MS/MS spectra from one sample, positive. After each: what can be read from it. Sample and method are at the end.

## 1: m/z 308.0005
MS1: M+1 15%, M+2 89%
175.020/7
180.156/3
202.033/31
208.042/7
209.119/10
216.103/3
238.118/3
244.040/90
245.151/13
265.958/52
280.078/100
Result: Likely inorganic or metal-containing ion. A better scan would help confirm this. RT = 79 s CE 35.

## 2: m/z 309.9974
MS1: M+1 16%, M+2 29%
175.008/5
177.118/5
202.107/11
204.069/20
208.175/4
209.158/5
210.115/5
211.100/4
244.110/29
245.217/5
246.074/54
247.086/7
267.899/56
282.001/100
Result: Likely inorganic or metal-containing ion. A better scan would help confirm this. RT = 79 s CE 35.

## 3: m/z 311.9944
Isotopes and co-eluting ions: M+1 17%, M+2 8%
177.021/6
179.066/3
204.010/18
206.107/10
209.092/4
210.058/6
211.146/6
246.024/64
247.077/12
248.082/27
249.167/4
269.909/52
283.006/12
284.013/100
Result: Likely metal adduct ion. A better scan would help confirm this. RT = 80 s CE 35.

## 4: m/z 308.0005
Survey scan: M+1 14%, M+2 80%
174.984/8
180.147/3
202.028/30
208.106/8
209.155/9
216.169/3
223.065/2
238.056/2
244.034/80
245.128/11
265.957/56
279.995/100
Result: Likely inorganic or metal-containing ion. A better scan would help confirm this. RT = 81 s CE 35.

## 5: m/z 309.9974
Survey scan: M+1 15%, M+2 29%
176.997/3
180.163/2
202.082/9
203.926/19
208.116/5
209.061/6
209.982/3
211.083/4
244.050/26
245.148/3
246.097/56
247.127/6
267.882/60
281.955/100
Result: Likely inorganic or metal-containing ion. A better scan would help confirm this. RT = 81 s CE 35.

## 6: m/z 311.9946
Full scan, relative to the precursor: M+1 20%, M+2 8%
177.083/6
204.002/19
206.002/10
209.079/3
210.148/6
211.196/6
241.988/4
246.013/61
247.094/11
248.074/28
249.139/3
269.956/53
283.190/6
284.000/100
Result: Likely metal adduct ion. A better scan would help confirm this. RT = 81 s CE 35.

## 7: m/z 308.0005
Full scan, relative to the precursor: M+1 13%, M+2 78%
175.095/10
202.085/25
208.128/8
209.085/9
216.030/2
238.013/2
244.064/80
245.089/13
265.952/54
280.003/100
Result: Likely inorganic or metal-containing ion. A better scan would help confirm this. RT = 82 s CE 35.

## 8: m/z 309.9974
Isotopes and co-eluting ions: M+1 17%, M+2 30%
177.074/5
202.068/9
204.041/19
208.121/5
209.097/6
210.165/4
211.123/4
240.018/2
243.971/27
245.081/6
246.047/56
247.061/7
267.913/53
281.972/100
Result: Likely inorganic or metal-containing ion. A better scan would help confirm this. RT = 82 s CE 35.

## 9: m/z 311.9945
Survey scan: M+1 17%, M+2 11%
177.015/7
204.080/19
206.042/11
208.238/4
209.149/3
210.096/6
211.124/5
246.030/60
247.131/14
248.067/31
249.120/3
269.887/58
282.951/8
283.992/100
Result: Likely metal adduct ion. A better scan would help confirm this. RT = 83 s CE 35.

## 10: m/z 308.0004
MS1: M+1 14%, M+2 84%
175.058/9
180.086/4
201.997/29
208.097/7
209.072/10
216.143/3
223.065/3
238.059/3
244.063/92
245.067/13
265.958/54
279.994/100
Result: Likely inorganic or metal-containing ion. A better scan would help confirm this. RT = 84 s CE 35.

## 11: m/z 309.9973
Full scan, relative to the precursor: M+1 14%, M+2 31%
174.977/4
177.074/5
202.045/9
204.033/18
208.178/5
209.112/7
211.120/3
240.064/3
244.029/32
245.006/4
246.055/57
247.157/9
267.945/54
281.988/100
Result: Likely inorganic or metal-containing ion. A better scan would help confirm this. RT = 84 s CE 35.

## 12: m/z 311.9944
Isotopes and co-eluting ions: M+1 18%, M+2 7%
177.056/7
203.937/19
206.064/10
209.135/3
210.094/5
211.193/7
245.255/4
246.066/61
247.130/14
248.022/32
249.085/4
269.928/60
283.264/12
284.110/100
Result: Likely metal adduct ion. A better scan would help confirm this. RT = 86 s CE 35.

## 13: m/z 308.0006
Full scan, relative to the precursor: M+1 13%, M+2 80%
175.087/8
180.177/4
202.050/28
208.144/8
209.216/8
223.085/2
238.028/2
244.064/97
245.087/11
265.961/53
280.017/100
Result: Likely inorganic or metal-containing ion. A better scan would help confirm this. RT = 87 s CE 35.

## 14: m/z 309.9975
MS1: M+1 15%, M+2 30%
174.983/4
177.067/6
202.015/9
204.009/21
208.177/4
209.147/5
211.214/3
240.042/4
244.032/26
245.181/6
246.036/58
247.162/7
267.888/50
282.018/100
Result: Likely inorganic or metal-containing ion. A better scan would help confirm this. RT = 87 s CE 35.

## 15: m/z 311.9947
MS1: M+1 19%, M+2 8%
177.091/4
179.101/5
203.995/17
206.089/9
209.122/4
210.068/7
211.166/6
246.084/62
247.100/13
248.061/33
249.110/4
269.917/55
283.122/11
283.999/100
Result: Likely metal adduct ion. A better scan would help confirm this. RT = 88 s CE 35.

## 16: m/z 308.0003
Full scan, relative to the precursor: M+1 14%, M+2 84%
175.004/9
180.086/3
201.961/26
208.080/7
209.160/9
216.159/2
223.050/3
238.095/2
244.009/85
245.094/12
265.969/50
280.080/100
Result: Likely inorganic or metal-containing ion. A better scan would help confirm this. RT = 88 s CE 35.

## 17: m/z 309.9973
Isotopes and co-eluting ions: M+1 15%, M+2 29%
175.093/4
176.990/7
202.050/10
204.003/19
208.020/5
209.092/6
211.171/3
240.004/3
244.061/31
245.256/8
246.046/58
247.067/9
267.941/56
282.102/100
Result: Likely inorganic or metal-containing ion. A better scan would help confirm this. RT = 88 s CE 35.

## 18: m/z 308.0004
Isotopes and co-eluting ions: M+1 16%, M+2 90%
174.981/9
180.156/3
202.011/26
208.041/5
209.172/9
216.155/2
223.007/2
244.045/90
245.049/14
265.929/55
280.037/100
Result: Likely inorganic or metal-containing ion. A better scan would help confirm this. RT = 90 s CE 35.

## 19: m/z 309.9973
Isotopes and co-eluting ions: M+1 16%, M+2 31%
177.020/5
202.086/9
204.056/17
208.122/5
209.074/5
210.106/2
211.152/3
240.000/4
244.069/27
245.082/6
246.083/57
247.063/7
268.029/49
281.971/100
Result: Likely inorganic or metal-containing ion. A better scan would help confirm this. RT = 90 s CE 35.

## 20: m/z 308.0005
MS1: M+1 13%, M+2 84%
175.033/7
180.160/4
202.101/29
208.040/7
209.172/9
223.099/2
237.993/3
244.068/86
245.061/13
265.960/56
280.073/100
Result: Likely inorganic or metal-containing ion. A better scan would help confirm this. RT = 92 s CE 35.

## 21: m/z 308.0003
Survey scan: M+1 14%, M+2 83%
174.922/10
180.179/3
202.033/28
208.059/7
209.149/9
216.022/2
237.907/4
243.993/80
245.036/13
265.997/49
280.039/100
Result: Likely inorganic or metal-containing ion. A better scan would help confirm this. RT = 93 s CE 35.

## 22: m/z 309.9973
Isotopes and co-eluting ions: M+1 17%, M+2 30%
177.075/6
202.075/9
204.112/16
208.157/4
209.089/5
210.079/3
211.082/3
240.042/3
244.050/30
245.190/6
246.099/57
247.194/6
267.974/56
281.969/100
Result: Likely inorganic or metal-containing ion. A better scan would help confirm this. RT = 93 s CE 35.

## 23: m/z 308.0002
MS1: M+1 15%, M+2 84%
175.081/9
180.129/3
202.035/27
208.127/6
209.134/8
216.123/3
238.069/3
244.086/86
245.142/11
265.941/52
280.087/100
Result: Likely inorganic or metal-containing ion. A better scan would help confirm this. RT = 95 s CE 35.

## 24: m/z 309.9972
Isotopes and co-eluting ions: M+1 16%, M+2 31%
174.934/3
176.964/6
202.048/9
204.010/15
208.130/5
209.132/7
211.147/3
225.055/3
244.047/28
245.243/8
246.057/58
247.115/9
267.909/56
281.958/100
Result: Likely inorganic or metal-containing ion. A better scan would help confirm this. RT = 95 s CE 35.

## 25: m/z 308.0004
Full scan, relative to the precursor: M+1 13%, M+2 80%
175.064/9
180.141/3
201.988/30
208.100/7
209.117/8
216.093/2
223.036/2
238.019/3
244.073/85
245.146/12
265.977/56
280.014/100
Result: Likely inorganic or metal-containing ion. A better scan would help confirm this. RT = 97 s CE 35.

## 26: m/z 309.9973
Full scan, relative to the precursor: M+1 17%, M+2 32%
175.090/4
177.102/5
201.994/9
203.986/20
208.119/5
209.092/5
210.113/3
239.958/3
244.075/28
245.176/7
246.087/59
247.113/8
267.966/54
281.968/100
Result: Likely inorganic or metal-containing ion. A better scan would help confirm this. RT = 97 s CE 35.

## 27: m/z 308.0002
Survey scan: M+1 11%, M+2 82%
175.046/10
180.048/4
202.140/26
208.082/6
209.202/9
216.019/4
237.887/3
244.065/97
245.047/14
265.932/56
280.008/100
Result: Likely inorganic or metal-containing ion. A better scan would help confirm this. RT = 99 s CE 35.

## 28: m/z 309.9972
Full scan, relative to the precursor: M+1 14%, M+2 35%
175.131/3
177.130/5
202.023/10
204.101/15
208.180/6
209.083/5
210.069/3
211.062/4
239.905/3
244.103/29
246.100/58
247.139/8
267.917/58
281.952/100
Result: Likely inorganic or metal-containing ion. A better scan would help confirm this. RT = 99 s CE 35.

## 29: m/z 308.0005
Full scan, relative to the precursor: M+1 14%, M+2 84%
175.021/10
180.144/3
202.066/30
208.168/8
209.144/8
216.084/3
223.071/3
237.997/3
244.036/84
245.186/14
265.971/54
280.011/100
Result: Likely inorganic or metal-containing ion. A better scan would help confirm this. RT = 101 s CE 35.

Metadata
Organism listed for the study: Brassica oleracea var. capitata
Instrument: LTQ-FT (Thermo Fisher Scientific)
This injection: organism: Brassica oleracea var. capitata; tissue: leaf; cultivar: YR Tenkuu
Data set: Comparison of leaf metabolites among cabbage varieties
